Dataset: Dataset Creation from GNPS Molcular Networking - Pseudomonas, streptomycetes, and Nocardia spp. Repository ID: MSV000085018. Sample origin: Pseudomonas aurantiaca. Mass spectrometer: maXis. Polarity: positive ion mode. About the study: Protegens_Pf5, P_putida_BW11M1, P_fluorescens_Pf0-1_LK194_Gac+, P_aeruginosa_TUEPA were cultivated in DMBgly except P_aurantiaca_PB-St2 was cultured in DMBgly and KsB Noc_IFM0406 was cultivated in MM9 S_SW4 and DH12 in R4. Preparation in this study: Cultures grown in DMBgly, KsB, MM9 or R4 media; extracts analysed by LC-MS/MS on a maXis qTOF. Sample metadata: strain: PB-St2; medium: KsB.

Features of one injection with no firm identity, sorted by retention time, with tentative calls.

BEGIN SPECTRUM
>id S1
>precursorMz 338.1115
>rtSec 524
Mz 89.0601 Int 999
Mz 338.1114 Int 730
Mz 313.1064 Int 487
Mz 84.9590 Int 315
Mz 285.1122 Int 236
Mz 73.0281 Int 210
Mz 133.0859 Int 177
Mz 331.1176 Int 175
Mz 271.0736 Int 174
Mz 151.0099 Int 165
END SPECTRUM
Ion formula C16H17N3NaO4+; adduct and structure open. Another ion of the same compound would help confirm this.

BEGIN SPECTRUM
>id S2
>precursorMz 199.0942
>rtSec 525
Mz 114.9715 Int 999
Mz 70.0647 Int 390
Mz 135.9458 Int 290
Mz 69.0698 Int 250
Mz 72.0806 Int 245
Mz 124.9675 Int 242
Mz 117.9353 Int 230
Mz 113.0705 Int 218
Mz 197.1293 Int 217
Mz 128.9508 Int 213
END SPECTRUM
Fragments with one fitting formula: 70.0647 C4H8N+, 69.0698 C5H9+.

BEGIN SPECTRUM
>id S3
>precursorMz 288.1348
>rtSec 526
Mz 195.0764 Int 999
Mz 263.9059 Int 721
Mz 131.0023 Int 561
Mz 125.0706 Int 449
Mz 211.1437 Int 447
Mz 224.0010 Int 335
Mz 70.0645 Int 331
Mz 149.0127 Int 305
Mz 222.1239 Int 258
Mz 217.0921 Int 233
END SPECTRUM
Unknown.

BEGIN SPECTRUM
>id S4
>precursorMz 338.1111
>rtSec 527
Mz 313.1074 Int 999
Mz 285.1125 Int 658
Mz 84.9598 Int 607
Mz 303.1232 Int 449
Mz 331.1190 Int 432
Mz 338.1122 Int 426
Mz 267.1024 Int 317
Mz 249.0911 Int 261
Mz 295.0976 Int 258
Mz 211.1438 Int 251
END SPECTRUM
Ion formula C16H17N3NaO4+; adduct and structure open. Another ion of the same compound would help confirm this.

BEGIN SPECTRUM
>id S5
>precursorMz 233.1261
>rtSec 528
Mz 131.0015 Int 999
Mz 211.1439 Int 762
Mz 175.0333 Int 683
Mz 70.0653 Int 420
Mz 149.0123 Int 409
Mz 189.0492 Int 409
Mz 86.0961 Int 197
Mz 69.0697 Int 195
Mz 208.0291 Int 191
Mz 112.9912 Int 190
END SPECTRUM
Ion formula C11H18N2NaO2+; adduct and structure open. Another ion of the same compound would help confirm this. Much of the strong signal is not assigned to this ion.

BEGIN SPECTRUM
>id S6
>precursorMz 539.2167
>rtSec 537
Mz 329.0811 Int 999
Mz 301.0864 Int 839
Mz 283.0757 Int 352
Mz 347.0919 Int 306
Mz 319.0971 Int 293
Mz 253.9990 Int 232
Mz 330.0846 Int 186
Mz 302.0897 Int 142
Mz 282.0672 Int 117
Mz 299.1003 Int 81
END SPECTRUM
Formula candidates: C24H35N4O8S+ (score 0.09, explains 100%).

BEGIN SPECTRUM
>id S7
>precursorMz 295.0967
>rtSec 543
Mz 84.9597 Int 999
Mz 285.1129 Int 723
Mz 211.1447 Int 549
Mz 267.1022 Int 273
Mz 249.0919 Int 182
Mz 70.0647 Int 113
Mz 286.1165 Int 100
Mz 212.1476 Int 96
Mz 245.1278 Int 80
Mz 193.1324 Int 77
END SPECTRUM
Mass differences fit CO to 267.1022, CH2O2 to 249.0919. Fragments with one fitting formula: 70.0647 C4H8N+.

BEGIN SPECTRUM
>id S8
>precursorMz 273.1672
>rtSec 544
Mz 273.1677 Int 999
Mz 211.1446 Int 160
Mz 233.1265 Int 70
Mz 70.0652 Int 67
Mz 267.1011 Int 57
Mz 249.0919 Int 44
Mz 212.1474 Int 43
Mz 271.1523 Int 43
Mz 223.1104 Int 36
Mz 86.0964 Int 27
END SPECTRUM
Fragments with one fitting formula: 86.0964 C5H12N+, 70.0652 C4H8N+.
